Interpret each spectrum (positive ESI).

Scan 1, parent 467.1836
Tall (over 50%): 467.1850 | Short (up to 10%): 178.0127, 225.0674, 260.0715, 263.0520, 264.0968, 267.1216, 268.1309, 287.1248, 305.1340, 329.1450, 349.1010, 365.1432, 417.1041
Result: Neutral losses: C6H10O5 to 305.1340, C6H12O6 to 287.1248. RT 124 s.

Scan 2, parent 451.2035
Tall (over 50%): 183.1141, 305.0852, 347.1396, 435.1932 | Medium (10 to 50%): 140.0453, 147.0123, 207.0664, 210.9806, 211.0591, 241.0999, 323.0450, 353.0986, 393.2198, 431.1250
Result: Formula candidates: C26H31N2O3S+ (80% of fragment height). RT 155 s.

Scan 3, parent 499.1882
Tall (over 50%): 499.1880 [precursor] | Medium (10 to 50%): 173.0832, 178.9052, 185.0703, 207.1023 [C12H15O3+], 225.1356 [C9H21O6+], 253.1149, 257.1127 [C14H18NaO3+], 261.1149 [C15H17O4+], 271.0653, 289.0811 [C17H14NaO3+], 305.0324 [C14H9O8+ (loss of C11H23NaO)], 338.1188, 497.2411
Result: Tentative composition C25H32NaO9+. Another ion of the same compound would help confirm this. RT 200 s.

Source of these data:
Source given for the study: environmental samples
Instrument: maXis
Material: soil swab near human cadaver
Setting: temperate forest facility
Method: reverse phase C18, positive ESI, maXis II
Treatment: cadaver decomposition
Project: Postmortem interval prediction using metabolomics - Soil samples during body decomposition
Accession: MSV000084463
